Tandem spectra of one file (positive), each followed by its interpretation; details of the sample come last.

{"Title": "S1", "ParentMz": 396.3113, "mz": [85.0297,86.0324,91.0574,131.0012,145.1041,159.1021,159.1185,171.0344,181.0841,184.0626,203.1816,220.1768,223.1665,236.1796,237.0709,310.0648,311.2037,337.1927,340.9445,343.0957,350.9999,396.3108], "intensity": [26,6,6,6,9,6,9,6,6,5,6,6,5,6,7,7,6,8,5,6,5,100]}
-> Composition C23H42NO4+; not identified further. tR 469 s.

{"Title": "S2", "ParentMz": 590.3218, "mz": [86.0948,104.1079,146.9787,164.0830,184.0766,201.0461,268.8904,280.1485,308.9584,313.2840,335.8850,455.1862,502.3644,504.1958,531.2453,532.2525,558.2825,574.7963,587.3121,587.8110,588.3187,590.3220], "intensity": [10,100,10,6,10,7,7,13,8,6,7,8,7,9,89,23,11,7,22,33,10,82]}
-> Composition C30H50NNaO7P+; not identified further. This scan alone may not settle the call. tR 489 s.

{"Title": "S3", "ParentMz": 221.1546, "mz": [85.0291,102.9793,115.0526,117.0723,119.0842,121.0640,123.0814,129.0714,135.0832,137.0981,149.0117,149.0665,151.0785,155.0947,163.0755,165.0917,166.0962,168.9738,175.1116,177.0856,194.0124,217.0454], "intensity": [6,8,6,7,8,7,6,9,7,12,8,6,7,8,8,100,12,5,5,10,6,9], "assignment": ["C4H5O2+","","","","","","C8H11O+","","","","","","","","C10H11O2+","C10H13O2+","","","","","",""]}
-> [M+H]+ of C14H20O2; best candidate, uncertain: 2,2,5,7,8-Pentamethyl-6-chromanol, Cc1c(C)c2c(c(C)c1O)CCC(C)(C)O2. Likely class: Benzopyrans. Estimated probability 0.58. tR 485 s.
Possible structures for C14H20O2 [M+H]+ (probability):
2,2,5,7,8-Pentamethyl-6-chromanol, Cc1c(C)c2c(c(C)c1O)CCC(C)(C)O2 (0.58)
6-but-2-en-2-yl-3-(2-methylbutyl)pyran-2-one, CC=C(C)c1ccc(CC(C)CC)c(=O)o1 (0.04)
6-methoxy-2,2,7,8-tetramethyl-3,4-dihydrochromene, COc1cc2c(c(C)c1C)OC(C)(C)CC2 (0.03)
not listed (0.35)

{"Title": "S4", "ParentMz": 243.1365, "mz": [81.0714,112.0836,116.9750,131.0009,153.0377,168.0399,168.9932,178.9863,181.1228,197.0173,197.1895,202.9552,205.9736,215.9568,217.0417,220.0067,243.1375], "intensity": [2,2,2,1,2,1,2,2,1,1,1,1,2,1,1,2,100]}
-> Best ion formula, uncertain: C14H20NaO2+. This ion alone may not settle the call. tR 484 s.

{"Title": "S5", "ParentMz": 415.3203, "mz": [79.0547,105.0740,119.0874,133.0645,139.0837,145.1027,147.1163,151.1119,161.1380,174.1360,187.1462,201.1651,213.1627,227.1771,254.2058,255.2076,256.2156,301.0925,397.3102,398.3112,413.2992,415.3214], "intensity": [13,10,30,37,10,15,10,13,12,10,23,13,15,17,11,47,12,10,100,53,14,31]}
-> Composition C27H43O3+; not identified further. tR 473 s.

{"Title": "S6", "ParentMz": 520.3395, "mz": [86.0978,104.1083,105.1133,109.1068,146.9838,164.9948,184.0746,185.0801,281.0557,313.2744,337.2743,342.0565,459.2458,460.2510,496.3446,498.4929,498.9856,502.3335,507.5062,509.5192,518.3254,520.3453], "intensity": [3,33,4,3,14,3,90,5,3,6,4,3,20,6,3,4,3,9,4,3,47,100], "assignment": ["","C5H14NO+","","","","","C5H15NO4P+","","","C19H37O3+","C21H37O3+","","","","","","","C26H49NO6P+","","","","precursor"]}
-> A weak lead: LPC 18:2, C26H50NO7P, [M+H]+. Estimated probability 0.51. tR 494 s.

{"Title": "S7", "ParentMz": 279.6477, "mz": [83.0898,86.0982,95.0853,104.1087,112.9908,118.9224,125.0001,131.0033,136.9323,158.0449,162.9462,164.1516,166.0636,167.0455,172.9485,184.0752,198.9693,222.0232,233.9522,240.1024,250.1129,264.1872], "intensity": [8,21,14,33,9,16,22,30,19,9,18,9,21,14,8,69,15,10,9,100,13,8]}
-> No confident match or formula. tR 478 s.

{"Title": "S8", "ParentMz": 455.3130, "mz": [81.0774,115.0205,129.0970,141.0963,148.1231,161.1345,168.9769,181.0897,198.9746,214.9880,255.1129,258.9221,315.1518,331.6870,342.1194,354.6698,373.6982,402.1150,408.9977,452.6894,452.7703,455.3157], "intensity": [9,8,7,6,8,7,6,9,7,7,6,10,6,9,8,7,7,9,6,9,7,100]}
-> Best ion formula, uncertain: C27H44NaO4+. This ion alone may not settle the call. tR 474 s.

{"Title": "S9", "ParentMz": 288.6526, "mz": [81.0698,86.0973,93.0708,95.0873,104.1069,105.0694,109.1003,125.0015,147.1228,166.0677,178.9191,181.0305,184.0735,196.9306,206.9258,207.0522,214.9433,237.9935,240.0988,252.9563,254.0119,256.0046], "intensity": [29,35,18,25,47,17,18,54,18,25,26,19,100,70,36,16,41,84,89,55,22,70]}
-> Small ions: 86.0973 C5H12N+, 81.0698 C6H9+. tR 487 s.

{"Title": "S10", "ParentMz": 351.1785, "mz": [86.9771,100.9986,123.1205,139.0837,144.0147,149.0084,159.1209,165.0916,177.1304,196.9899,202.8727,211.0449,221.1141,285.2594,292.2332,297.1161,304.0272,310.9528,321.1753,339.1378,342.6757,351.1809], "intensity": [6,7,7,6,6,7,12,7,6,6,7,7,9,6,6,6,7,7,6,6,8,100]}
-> Best ion formula, uncertain: C17H28NaO6+. This ion alone may not settle the call. tR 470 s.

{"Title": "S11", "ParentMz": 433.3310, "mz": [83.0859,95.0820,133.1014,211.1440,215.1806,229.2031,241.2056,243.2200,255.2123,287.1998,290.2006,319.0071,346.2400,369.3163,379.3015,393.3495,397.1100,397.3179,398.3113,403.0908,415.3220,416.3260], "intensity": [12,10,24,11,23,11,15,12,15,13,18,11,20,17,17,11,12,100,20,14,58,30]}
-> Composition C27H45O4+; not identified further. Much of the strong signal is not assigned to this ion. tR 475 s.

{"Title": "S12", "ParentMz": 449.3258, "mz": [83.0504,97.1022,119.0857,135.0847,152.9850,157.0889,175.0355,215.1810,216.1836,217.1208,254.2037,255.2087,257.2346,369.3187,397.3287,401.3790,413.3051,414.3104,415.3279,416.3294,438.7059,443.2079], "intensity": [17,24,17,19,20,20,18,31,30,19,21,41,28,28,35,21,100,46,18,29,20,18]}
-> Best ion formula, uncertain: C27H45O5+. tR 473 s.

{"Title": "S13", "ParentMz": 568.3393, "mz": [86.0982,93.0714,125.0038,184.0744,185.0813,311.2342,385.2783,566.3394,568.3415], "intensity": [3,4,6,100,8,4,5,5,25], "assignment": ["","","","C5H15NO4P+","C9H13O4+","","","",""]}
-> Probably LPC 22:6, C30H50NO7P, as [M+H]+. Estimated probability 0.77. tR 485 s.

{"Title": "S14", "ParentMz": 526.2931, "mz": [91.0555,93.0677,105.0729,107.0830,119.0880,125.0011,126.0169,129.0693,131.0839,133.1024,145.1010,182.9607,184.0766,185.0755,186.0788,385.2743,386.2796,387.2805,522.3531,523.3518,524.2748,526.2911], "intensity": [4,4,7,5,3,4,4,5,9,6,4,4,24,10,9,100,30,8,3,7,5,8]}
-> Composition C27H45NO7P+; not identified further. This scan alone may not settle the call. tR 479 s.

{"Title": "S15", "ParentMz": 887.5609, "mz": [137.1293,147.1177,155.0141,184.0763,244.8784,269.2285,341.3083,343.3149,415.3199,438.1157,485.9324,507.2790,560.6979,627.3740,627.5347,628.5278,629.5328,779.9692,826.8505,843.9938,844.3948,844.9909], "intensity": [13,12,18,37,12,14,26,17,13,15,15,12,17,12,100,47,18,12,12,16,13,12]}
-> Small ions: 147.1177 C11H15+. tR 470 s.

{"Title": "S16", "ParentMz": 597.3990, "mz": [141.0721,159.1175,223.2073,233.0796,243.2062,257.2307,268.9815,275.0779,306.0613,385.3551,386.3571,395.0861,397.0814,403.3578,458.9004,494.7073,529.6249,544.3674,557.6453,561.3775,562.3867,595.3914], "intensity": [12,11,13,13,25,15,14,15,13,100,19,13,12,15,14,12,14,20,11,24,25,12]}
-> Composition C33H57O9+; not identified further. This scan alone may not settle the call. Much of the strong signal is not assigned to this ion. tR 473 s.

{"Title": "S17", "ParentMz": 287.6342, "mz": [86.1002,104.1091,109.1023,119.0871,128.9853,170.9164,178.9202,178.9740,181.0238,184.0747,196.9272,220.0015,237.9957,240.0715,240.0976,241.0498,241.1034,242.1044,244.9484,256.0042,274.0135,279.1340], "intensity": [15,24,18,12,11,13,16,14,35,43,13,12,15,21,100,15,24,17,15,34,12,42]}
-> Not annotated. tR 480 s.

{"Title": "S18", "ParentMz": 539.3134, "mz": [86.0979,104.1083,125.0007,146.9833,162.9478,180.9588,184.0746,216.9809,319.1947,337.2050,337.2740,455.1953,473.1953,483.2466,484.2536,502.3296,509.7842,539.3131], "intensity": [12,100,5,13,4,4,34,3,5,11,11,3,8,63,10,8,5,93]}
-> Small ions: 104.1083 C5H14NO+, 86.0979 C5H12N+. Commonly read as 104.1083 (choline), though other structures fit. tR 487 s.

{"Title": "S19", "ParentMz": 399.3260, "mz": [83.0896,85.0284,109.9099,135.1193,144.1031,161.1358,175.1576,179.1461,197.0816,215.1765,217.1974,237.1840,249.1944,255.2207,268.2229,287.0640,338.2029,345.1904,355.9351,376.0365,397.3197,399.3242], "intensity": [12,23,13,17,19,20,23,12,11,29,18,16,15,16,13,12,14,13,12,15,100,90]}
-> Small ions: 144.1031 C7H14NO2+, 85.0284 C4H5O2+. tR 468 s.

{"Title": "S20", "ParentMz": 431.3528, "mz": [99.0796,112.9933,147.0664,151.0759,155.0668,179.0240,181.0792,184.0708,192.8720,195.1038,233.1631,239.2401,249.0439,287.0869,289.1383,293.1071,318.0632,334.1622,355.2147,405.1710,413.3507,415.2252], "intensity": [9,10,9,100,9,9,9,24,9,10,12,8,8,10,10,9,11,9,8,14,9,9], "assignment": ["","","","C9H11O2+","","","","","","C11H15O3+","","","","","","","","","","","",""]}
-> Best ion formula, uncertain: C28H47O3+. Estimated probability 0.80. tR 496 s.

{"Title": "S21", "ParentMz": 546.3557, "mz": [124.9992,184.0741,185.0778,544.3414,546.3567], "intensity": [4,100,11,3,26], "assignment": ["","C5H15NO4P+","","","precursor"]}
-> Probably LPC 20:3, C28H52NO7P, as [M+H]+. Estimated probability 0.70. tR 498 s.

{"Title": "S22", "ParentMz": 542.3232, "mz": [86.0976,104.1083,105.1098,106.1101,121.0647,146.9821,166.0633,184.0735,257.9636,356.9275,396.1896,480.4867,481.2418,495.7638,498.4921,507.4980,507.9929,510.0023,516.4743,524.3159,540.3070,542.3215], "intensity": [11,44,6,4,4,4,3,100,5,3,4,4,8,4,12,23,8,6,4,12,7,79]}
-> Precursor loses H2O to 524.3159. Small ions: 104.1083 C5H14NO+, 86.0976 C5H12N+. Commonly read as 104.1083 (choline), though other structures fit. Tentative formulas, best first: C30H44N3O6+, score 0.29; C26H50NNaO7P+, score 0.25. tR 468 s.

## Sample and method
Source: Mus musculus
MS platform: maXis 4G
Preparation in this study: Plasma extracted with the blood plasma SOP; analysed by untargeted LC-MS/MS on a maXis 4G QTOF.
Group: germ-free mouse
Study: Nobel twin study blood plasma
Accession: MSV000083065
